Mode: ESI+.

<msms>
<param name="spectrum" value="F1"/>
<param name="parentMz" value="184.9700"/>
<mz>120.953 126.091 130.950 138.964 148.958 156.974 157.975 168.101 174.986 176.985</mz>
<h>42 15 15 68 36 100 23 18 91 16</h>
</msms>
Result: Likely inorganic or metal-containing ion. RT = 0.2 min

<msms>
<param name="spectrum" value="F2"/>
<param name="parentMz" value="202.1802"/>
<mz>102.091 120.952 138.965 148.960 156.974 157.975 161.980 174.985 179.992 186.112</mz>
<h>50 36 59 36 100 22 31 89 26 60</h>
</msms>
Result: Composition C11H24NO2+; not identified further. This scan alone may not settle the call. Much of the strong signal is not assigned to this ion. RT = 0.3 min

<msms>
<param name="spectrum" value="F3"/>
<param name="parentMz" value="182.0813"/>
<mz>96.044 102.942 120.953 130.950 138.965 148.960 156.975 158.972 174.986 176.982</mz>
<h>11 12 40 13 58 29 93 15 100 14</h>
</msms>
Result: Likely formula C9H11NO3 ([M+H]+, ion C9H12NO3+). Much of the strong signal is not assigned to this ion. RT = 0.3 min

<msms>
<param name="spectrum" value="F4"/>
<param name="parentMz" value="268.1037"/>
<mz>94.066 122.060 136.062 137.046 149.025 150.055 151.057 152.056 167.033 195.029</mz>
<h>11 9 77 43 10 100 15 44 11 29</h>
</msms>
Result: Tentatively Adenosine, Nc1ncnc2c1ncn2C1OC(CO)C(O)C1O (C10H13N5O4, [M+H]+). Class: Purine nucleosides. RT = 0.4 min.
Ranked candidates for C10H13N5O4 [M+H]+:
- Adenosine, Nc1ncnc2c1ncn2C1OC(CO)C(O)C1O: 59%
- 2'-Deoxyguanosine, N=c1nc(O)c2ncn(C3CC(O)C(CO)O3)c2[nH]1: 3%
- none of these: 38%
Peaks:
- 94.066: C6H8N+
- 122.060: C7H8NO+
- 136.062: C5H6N5+
- 137.046: C5H5N4O+
- 150.055: C8H8NO2+
- 152.056: C5H6N5O+

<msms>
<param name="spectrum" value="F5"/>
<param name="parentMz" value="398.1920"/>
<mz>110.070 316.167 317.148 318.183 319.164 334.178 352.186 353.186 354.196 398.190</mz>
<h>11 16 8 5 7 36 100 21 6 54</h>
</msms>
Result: Best ion formula, uncertain: C18H28N3O7+. RT = 2.7 min.
Peaks:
- 110.070: C5H8N3+
- 316.167: C17H22N3O3+ loss of CH6O4
- 317.148: C17H21N2O4+ loss of CH7NO3
- 318.183: C17H24N3O3+ loss of CH4O4
- 319.164: C17H23N2O4+ loss of CH5NO3
- 334.178: C17H24N3O4+ loss of CH2O2 + H2O
- 352.186: C17H26N3O5+ loss of CH2O2
- 398.190: C18H28N3O7+ (precursor)

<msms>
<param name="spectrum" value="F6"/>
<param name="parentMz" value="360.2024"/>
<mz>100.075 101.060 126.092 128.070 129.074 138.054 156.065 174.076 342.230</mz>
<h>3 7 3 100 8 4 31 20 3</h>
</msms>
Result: Likely formula C17H29NO7 ([M+H]+, ion C17H30NO7+). Class: Carboxylic acids and derivatives. RT = 3.1 min.
Peaks:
- 101.060: C5H9O2+
- 128.070: C6H10NO2+
- 138.054: C7H8NO2+
- 156.065: C7H10NO3+
- 174.076: C7H12NO4+

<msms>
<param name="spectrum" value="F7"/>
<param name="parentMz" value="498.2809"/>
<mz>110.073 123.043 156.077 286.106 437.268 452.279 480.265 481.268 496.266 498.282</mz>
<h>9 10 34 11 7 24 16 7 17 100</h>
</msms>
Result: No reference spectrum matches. Formula candidates: C22H45NO9P+ (score 0.13, explains 81%). RT = 3.4 min

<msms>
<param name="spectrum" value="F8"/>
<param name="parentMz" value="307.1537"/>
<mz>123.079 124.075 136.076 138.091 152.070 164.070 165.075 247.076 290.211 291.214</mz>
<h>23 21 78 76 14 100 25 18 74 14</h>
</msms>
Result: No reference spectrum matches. No confident formula. RT = 3.5 min

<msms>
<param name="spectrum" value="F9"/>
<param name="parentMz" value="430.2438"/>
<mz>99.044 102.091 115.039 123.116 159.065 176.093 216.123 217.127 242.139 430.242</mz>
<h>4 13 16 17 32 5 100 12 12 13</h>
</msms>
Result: [M+H]+ of C21H35NO8, probably COC(=O)CCC(=O)OCCN1C(C)(C)CC(OC(=O)CCC(=O)OC)CC1(C)C. Class: Carboxylic acids and derivatives. RT = 3.5 min.
Ranked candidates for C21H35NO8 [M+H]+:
- COC(=O)CCC(=O)OCCN1C(C)(C)CC(OC(=O)CCC(=O)OC)CC1(C)C: 78%
- none of these: 22%
Peaks:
- 102.091: C5H12NO+
- 115.039: C5H7O3+ from *C(=O)CCC(=O)OC
- 123.116: C9H15+
- 159.065: C7H11O4+ from *CCOC(=O)CCC(=O)OC
- 216.123: C10H18NO4+
- 242.139: C12H20NO4+
- 430.242: C21H36NO8+ (precursor)

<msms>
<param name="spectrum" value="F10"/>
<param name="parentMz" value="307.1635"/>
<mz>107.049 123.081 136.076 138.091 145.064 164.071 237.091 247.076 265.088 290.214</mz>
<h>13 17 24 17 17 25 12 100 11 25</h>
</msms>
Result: Best ion formula, uncertain: C16H23N2O4+. This scan alone may not settle the call. Much of the strong signal is not assigned to this ion. RT = 3.5 min

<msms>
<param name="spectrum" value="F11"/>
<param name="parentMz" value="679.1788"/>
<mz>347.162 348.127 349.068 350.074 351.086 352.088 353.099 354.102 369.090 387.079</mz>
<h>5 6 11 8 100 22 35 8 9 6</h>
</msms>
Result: Best ion formula, uncertain: C36H32NaO12+. Another ion of the same compound would help confirm this. RT = 3.5 min

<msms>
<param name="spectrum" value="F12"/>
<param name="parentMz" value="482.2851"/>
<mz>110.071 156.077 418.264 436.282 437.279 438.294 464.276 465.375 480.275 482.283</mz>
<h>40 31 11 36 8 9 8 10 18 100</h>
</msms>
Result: Composition C24H40N3O7+; not identified further. This scan alone may not settle the call. RT = 3.7 min.
Peaks:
- 110.071: C5H8N3+
- 156.077: C6H10N3O2+
- 436.282: C23H38N3O5+ loss of CH2O2
- 438.294: C23H40N3O5+ loss of CO2
- 464.276: C24H38N3O6+ loss of H2O
- 482.283: C24H40N3O7+ (precursor)

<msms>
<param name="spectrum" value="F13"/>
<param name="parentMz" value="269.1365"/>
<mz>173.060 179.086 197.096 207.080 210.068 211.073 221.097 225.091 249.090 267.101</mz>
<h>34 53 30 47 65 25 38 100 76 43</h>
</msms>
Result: Probably not a sample metabolite as such: calcium adduct ion, CaC12H25N2S+. RT = 3.7 min

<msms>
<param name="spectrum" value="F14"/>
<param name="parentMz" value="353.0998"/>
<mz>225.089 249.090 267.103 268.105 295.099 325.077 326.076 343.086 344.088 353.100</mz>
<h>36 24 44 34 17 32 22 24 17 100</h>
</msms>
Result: Likely formula C18H18O6 ([M+Na]+, ion C18H18NaO6+). This scan alone may not settle the call. RT = 3.7 min.
Peaks:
- 267.103: C17H15O3+ loss of CH3NaO3
- 353.100: C18H18NaO6+ (precursor)

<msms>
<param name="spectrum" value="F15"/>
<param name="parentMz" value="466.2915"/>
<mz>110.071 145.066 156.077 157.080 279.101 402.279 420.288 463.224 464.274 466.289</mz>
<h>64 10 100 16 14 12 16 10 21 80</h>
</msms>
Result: Likely formula C24H39N3O6 ([M+H]+, ion C24H40N3O6+). Class: Carboxylic acids and derivatives. This scan alone may not settle the call. RT = 3.8 min.
Peaks:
- 110.071: C5H8N3+
- 156.077: C6H10N3O2+
- 420.288: C23H38N3O4+ loss of CH2O2
- 466.289: C24H40N3O6+ (precursor)

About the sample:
Source: Ceratotherium simum simum
Mass spectrometer: maXis
Preparation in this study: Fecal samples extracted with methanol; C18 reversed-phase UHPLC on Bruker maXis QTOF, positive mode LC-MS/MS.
Material: feces
Method: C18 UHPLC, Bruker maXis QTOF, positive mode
Extract: methanol
Dataset: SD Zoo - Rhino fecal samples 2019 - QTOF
